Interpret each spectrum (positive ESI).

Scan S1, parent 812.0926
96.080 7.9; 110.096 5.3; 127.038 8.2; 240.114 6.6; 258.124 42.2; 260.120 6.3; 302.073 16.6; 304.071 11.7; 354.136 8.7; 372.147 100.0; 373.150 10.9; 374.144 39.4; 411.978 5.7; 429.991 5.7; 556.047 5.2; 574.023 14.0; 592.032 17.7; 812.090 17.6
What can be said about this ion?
Small ions: 127.038 C6H7O3+, 110.096 C7H12N+, 96.080 C6H10N+. Eluted at 6.2 min.

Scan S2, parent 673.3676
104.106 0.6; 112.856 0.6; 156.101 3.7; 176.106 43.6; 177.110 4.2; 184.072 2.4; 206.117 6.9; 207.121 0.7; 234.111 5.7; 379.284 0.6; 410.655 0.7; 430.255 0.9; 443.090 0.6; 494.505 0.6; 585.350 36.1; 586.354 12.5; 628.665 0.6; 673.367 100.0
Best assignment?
Tentative formulas, best first: C36H53N2O10+ (score 0.23, explains 81%). Small ions: 156.101 C8H14NO2+. Eluted at 5.9 min.

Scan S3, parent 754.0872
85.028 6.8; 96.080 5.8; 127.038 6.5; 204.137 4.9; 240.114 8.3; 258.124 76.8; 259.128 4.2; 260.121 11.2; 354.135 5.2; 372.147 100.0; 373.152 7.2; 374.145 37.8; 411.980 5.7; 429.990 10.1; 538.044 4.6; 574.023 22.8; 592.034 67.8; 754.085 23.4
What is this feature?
Precursor loses C6H10O5 to 592.034, C6H12O6 to 574.023. Small ions: 127.038 C6H7O3+, 96.080 C6H10N+, 85.028 C4H5O2+. Eluted at 6.1 min.

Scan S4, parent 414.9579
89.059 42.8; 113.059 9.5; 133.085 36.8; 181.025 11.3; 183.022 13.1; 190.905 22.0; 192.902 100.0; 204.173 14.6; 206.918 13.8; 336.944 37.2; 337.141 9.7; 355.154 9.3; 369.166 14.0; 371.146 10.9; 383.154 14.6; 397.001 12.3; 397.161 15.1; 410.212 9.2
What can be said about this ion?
Reads as inorganic or metal-containing ion. This scan alone may not settle the call. Estimated probability 0.78. Eluted at 5.7 min.

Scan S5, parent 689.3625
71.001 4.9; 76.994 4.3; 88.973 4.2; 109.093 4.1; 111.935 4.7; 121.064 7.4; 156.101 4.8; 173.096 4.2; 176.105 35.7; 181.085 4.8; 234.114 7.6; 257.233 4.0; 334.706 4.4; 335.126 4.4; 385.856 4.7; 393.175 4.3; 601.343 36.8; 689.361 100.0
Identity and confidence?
Tentative formulas, best first: C36H53N2O11+ (score 0.13, explains 62%). Small ions: 156.101 C8H14NO2+, 121.064 C8H9O+. Eluted at 5.5 min.

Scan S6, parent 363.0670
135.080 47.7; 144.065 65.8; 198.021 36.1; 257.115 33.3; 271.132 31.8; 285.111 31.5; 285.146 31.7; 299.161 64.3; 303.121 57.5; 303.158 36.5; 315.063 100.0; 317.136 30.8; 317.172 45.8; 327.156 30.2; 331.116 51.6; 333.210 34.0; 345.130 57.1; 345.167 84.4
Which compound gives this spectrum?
Precursor loses CH4S to 315.063. Small ions: 144.065 C6H10NO3+, 135.080 C9H11O+. Eluted at 5.7 min.

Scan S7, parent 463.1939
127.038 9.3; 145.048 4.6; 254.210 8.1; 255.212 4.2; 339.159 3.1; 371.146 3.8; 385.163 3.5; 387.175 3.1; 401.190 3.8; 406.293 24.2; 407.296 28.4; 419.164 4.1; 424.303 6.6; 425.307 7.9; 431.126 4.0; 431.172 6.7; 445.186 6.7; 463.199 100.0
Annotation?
Small ions: 127.038 C6H7O3+. Eluted at 6.0 min.

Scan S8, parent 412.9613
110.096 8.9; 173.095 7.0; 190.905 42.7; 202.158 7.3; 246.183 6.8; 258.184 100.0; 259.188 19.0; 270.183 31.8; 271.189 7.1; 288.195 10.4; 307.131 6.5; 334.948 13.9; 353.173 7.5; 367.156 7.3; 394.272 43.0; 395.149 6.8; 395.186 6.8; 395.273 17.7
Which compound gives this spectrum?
Reads as inorganic or metal-containing ion. This scan alone may not settle the call. Estimated probability 0.78. Eluted at 5.7 min.

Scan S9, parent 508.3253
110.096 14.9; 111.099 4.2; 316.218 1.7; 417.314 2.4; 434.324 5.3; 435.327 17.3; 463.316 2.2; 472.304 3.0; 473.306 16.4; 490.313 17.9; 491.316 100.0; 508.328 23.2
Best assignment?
Tentative composition C28H46NO7+. This scan alone may not settle the call. Much of the strong signal is not assigned to this ion. Eluted at 5.4 min.

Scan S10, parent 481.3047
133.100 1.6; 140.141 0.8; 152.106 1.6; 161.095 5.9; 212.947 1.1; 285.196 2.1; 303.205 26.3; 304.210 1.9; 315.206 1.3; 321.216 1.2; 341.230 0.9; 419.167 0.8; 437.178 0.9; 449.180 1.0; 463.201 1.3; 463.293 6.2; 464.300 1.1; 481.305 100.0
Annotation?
Tentative composition C29H41N2O4+. Estimated probability 0.80. Eluted at 6.1 min.
Peaks: 133.100: C10H13+ | 152.106: C9H14NO+ | 161.095: C11H13O+ | 303.205: C18H27N2O2+ | 315.206: C19H27N2O2+ | 321.216: C18H29N2O3+ | 463.293: C29H39N2O3+ | 481.305: C29H41N2O4+ (precursor)
Candidates for C29H40N2O4 [M+H]+, with the chance of each: CCC1C(C)CC2C1C=CC1C3CC=CC(=O)NCCCC4NC(=O)C(=C4O)C(=O)CCC3CC12 (in silico): 13% | none of these: 87%

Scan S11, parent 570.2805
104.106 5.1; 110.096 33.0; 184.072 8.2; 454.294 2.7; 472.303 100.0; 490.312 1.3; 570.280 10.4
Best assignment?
Tentative formulas, best first: C28H45NO9P+ (score 0.74, explains 93%). The first would be C28H44NO9P as [M+H]+. Assuming C28H45NO9P+: fragments: 472.303 C28H42NO5+, 184.072 C5H15NO4P+, 110.096 C7H12N+, 104.106 C5H14NO+. Precursor loses H3PO4 to 472.303. Eluted at 5.3 min.

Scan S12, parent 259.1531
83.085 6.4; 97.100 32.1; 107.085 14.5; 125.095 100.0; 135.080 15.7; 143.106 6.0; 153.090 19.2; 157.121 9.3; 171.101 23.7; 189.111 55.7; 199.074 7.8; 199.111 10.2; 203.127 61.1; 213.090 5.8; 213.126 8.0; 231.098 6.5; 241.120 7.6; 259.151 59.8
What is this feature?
C13H23O5+; most likely C13H22O5 as [M+H]+. No structure assigned. Estimated probability 0.70. Eluted at 5.6 min.
Peaks: 83.085: C6H11+ | 97.100: C7H13+ | 107.085: C8H11+ | 125.095: C8H13O+ | 135.080: C9H11O+ | 143.106: C8H15O2+ | 153.090: C9H13O2+ | 157.121: C9H17O2+ | 171.101: C9H15O3+ | 189.111: C9H17O4+ | 203.127: C10H19O4+ | 259.151: C13H23O5+ (precursor)

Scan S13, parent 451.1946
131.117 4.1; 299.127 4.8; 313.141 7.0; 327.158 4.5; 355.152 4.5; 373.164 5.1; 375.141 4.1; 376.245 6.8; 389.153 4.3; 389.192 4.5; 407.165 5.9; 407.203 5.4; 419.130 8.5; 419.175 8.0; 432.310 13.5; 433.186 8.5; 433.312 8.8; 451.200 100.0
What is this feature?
Precursor loses CO2 to 407.203. Small ions: 131.117 C6H15N2O+. Eluted at 6.0 min.

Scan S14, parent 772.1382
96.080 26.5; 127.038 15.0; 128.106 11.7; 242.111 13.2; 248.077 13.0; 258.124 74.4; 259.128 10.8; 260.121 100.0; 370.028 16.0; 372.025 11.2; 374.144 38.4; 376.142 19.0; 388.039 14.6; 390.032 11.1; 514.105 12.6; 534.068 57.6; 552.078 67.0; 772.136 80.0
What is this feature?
Small ions: 128.106 C7H14NO+, 127.038 C6H7O3+, 96.080 C6H10N+. Eluted at 6.1 min.

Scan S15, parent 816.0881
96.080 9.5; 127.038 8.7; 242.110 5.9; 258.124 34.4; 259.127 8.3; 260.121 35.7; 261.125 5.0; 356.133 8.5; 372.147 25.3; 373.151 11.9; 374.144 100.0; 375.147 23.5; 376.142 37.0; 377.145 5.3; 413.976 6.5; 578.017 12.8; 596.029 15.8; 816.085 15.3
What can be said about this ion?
Small ions: 127.038 C6H7O3+, 96.080 C6H10N+. Eluted at 6.1 min.

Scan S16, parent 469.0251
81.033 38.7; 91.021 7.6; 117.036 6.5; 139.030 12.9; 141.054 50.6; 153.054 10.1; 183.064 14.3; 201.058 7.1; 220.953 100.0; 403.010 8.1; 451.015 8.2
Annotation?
Small ions: 153.054 C8H9O3+, 141.054 C7H9O3+, 81.033 C5H5O+. Eluted at 5.4 min.

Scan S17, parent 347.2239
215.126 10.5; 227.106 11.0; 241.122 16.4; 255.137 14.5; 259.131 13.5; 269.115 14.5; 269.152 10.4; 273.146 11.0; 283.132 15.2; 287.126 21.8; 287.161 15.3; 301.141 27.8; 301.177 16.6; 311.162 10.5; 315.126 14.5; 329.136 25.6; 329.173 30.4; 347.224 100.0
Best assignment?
No annotation. Eluted at 5.4 min.

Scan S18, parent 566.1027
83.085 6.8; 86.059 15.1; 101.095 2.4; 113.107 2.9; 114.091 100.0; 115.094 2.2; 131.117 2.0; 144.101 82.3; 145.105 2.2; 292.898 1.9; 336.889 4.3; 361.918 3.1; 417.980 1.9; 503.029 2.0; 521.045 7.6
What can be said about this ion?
Small ions: 144.101 C7H14NO2+, 114.091 C6H12NO+, 86.059 C4H8NO+, 83.085 C6H11+. Eluted at 5.5 min.

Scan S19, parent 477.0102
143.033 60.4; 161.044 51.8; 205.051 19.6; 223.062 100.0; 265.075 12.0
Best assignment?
Small ions: 161.044 C6H9O5+, 143.033 C6H7O4+. Eluted at 6.2 min.

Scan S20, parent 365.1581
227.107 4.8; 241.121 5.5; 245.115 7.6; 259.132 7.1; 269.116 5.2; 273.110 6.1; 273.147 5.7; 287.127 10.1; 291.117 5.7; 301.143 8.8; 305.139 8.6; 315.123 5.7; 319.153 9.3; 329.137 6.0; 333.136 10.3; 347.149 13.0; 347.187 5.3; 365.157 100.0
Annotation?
C19H25O7+; most likely C19H24O7 as [M+H]+. No structure assigned. Eluted at 5.7 min.

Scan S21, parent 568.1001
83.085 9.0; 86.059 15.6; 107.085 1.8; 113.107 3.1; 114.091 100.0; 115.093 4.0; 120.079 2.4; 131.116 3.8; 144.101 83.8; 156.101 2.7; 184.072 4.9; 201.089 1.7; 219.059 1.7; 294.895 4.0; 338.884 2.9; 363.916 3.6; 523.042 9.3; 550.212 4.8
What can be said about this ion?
Tentative formulas, best first: C15H27N3O18P+ (score 0.11, explains 79%). Small ions: 144.101 C7H14NO2+, 114.091 C6H12NO+, 86.059 C4H8NO+, 83.085 C6H11+. Eluted at 5.5 min.

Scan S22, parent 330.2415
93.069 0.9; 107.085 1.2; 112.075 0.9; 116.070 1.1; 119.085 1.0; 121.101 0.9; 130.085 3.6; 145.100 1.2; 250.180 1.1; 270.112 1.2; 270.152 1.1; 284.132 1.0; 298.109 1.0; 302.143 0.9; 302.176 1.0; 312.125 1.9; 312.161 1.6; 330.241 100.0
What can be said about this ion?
Tentative composition C21H32NO2+. Estimated probability 0.59. Eluted at 5.6 min.
Peaks: 93.069: C7H9+ | 107.085: C8H11+ | 112.075: C6H10NO+ | 116.070: C5H10NO2+ | 119.085: C9H11+ | 121.101: C9H13+ | 130.085: C6H12NO2+ | 145.100: C11H13+ | 250.180: C15H24NO2+ | 330.241: C21H32NO2+ (precursor)

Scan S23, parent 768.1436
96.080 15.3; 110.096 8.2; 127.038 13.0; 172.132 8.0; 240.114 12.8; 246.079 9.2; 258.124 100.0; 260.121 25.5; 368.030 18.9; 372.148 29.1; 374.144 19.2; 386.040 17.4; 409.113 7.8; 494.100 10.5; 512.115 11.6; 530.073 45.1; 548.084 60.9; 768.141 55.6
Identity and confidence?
Small ions: 127.038 C6H7O3+, 110.096 C7H12N+, 96.080 C6H10N+. Eluted at 6.1 min.

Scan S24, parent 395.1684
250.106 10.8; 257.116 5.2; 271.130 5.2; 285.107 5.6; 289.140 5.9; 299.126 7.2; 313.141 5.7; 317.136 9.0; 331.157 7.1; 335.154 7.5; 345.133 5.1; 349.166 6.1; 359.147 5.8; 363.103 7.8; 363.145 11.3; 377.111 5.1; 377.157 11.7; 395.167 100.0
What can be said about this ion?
C20H27O8+; most likely C20H26O8 as [M+H]+. No structure assigned. Eluted at 5.4 min.

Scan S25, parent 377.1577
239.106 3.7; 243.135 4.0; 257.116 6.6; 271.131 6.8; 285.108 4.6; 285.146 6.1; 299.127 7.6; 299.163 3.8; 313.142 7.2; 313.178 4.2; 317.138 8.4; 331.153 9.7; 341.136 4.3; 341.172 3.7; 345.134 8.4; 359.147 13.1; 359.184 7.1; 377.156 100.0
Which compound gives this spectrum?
C20H25O7+; most likely C20H24O7 as [M+H]+. No structure assigned. Estimated probability 0.76. Eluted at 5.6 min.
Peaks: 239.106: C16H15O2+ | 243.135: C16H19O2+ | 257.116: C16H17O3+ | 271.131: C17H19O3+ | 285.146: C18H21O3+ | 299.163: C19H23O3+ | 313.142: C19H21O4+ | 331.153: C19H23O5+ | 341.136: C20H21O5+ | 359.147: C20H23O6+ | 377.156: C20H25O7+ (precursor)

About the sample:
Source given for the study: environmental samples
Acquired on: LTQ Orbitrap Elite
Study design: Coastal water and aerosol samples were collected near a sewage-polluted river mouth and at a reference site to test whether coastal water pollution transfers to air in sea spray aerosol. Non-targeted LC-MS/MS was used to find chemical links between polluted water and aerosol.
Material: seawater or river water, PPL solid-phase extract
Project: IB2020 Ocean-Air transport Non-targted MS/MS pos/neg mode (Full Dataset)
